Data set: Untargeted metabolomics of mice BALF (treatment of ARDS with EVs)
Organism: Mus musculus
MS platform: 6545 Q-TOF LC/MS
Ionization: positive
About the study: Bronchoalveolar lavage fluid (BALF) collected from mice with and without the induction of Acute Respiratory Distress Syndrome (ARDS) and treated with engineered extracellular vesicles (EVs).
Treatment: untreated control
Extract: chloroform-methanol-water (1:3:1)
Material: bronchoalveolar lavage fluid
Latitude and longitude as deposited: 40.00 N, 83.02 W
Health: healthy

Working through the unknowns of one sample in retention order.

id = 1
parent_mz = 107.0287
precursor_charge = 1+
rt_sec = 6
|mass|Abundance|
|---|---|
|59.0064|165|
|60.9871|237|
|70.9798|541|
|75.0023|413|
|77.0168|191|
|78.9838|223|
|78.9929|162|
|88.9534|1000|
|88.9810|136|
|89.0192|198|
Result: Neutral losses: CH2O to 77.0168, CH4O to 75.0023, C2H6O to 60.9871.

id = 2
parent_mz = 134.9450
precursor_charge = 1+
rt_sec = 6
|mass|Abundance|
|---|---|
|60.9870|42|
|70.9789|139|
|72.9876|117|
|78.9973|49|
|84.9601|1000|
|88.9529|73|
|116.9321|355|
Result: Likely inorganic or metal-containing ion.

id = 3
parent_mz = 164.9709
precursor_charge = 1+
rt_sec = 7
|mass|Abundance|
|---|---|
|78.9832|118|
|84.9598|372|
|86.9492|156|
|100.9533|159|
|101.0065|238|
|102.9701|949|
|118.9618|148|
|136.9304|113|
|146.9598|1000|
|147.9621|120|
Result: Likely inorganic or metal-containing ion. A better scan would help confirm this.

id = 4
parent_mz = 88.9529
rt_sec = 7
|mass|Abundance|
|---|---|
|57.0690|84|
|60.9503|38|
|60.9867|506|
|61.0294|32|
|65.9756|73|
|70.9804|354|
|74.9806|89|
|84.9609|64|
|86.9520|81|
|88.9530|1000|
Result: Likely inorganic or metal-containing ion.

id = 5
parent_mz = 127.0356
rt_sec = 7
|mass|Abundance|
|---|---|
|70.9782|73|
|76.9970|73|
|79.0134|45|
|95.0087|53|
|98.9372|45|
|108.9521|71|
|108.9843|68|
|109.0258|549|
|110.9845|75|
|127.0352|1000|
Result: Reads as magnesium adduct ion (MgC3H7N2O2+). A better scan would help confirm this.

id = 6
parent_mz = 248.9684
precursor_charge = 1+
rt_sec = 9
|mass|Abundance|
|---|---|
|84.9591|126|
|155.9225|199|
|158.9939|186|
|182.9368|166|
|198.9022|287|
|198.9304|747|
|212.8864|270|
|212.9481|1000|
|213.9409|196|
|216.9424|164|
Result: Likely inorganic or metal-containing ion.

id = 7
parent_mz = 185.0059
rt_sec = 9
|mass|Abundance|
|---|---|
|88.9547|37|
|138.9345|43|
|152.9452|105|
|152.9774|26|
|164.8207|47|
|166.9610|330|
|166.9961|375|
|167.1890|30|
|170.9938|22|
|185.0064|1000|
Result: Likely inorganic or metal-containing ion.

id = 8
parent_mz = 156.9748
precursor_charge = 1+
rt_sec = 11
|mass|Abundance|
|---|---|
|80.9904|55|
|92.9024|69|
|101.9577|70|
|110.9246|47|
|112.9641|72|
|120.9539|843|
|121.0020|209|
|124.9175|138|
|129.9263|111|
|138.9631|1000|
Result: Likely inorganic or metal-containing ion.

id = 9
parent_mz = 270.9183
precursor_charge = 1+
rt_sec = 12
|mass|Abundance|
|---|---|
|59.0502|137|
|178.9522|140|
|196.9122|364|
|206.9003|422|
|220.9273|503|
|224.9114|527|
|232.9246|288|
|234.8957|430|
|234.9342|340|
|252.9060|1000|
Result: Likely inorganic or metal-containing ion.

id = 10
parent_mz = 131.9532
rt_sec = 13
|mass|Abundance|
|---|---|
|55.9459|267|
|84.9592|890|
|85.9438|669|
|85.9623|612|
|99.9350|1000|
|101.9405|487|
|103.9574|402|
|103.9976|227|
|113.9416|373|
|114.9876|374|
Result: Likely inorganic or metal-containing ion.

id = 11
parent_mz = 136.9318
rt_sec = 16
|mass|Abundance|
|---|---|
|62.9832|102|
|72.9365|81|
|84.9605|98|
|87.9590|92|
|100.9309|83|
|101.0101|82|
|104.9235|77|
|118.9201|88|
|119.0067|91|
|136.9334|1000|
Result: Likely inorganic or metal-containing ion.

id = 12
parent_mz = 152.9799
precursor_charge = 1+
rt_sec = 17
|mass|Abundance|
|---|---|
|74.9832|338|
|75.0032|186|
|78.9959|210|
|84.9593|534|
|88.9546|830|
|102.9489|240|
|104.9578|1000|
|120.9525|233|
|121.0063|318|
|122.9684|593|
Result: Likely inorganic or metal-containing ion.

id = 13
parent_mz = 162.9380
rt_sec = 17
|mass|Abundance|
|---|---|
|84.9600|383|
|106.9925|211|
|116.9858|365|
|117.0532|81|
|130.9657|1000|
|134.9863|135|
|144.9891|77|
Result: Likely inorganic or metal-containing ion.

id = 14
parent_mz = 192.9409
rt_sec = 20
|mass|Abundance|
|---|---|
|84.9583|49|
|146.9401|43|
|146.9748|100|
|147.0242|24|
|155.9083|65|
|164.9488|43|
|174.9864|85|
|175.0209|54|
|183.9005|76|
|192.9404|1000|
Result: Likely inorganic or metal-containing ion.

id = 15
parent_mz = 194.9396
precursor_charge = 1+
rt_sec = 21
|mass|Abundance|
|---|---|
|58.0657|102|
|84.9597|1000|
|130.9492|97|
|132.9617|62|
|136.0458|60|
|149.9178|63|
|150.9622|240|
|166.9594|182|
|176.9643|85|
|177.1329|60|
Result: Likely inorganic or metal-containing ion.

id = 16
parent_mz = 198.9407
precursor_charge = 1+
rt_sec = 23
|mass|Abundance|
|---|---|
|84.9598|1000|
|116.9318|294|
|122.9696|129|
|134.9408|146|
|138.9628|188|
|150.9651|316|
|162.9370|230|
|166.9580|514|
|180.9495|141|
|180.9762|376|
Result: Likely inorganic or metal-containing ion.

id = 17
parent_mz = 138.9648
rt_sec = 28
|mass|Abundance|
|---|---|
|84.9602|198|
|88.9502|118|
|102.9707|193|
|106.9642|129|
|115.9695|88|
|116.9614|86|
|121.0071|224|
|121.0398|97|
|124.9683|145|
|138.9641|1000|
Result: Likely inorganic or metal-containing ion.

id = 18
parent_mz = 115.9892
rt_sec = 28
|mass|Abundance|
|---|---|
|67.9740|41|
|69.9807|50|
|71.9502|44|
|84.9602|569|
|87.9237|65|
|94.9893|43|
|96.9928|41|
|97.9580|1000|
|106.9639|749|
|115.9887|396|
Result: Likely inorganic or metal-containing ion.

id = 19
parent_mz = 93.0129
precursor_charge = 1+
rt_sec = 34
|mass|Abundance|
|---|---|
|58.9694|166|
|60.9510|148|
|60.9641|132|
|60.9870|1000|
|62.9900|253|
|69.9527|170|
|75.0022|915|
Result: Neutral losses: H2O to 75.0022, CH4O to 60.9870.

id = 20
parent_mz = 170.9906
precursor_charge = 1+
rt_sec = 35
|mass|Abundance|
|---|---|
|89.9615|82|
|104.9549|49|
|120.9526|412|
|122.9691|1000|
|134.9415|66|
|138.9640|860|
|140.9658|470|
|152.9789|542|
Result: Likely inorganic or metal-containing ion.

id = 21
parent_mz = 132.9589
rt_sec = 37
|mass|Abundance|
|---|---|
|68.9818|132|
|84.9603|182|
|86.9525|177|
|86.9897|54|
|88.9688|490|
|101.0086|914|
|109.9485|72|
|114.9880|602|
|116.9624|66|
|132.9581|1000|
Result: Likely inorganic or metal-containing ion. A better scan would help confirm this.

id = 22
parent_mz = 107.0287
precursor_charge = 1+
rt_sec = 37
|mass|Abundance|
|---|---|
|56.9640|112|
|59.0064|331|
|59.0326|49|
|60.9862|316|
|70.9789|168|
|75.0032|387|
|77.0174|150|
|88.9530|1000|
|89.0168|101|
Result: Neutral losses: H2O to 89.0168, CH2O to 77.0174, CH4O to 75.0032, C2H6O to 60.9862.

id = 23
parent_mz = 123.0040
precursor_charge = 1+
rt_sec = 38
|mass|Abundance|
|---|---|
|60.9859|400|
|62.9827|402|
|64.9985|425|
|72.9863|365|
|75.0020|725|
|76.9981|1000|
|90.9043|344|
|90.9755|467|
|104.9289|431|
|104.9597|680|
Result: Neutral losses: CH2O2 to 76.9981, C2H4O2 to 62.9827.

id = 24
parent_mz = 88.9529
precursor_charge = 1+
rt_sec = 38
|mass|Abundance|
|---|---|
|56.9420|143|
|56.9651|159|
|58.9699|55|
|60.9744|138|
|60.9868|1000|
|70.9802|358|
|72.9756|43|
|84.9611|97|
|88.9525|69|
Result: Likely inorganic or metal-containing ion.

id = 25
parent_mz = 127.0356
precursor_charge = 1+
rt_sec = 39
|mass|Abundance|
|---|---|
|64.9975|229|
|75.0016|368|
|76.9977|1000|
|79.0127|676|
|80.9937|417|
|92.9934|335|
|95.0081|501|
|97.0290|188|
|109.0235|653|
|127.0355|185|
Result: Reads as magnesium adduct ion (MgC3H7N2O2+).

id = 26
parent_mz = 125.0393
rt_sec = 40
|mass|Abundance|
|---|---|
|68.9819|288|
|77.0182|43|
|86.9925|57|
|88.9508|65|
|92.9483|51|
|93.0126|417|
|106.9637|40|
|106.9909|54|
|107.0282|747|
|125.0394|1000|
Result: Reads as aluminium adduct ion (AlC2H10O4+).

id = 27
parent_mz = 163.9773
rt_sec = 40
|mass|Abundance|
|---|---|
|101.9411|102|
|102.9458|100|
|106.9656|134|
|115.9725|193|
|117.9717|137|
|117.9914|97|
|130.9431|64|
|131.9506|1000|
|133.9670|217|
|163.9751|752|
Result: Likely inorganic or metal-containing ion.

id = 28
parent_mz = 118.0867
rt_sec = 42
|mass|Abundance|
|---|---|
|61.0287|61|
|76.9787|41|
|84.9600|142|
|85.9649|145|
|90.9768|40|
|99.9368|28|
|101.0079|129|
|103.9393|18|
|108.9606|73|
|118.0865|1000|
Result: Tentative composition C5H12NO2+.

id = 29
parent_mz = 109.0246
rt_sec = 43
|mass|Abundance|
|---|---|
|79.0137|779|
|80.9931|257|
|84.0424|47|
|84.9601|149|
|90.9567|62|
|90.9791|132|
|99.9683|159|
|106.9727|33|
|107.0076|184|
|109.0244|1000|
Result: Neutral losses: C2H4 to 80.9931, CH2O to 79.0137.

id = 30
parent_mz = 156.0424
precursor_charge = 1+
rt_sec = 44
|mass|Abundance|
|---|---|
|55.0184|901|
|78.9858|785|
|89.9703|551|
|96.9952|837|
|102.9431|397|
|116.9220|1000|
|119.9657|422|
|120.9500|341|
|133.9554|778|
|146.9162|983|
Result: Tentative composition C5H11KNO2+. This ion alone may not settle the call. Some main peaks are unassigned, so the spectrum may be mixed.
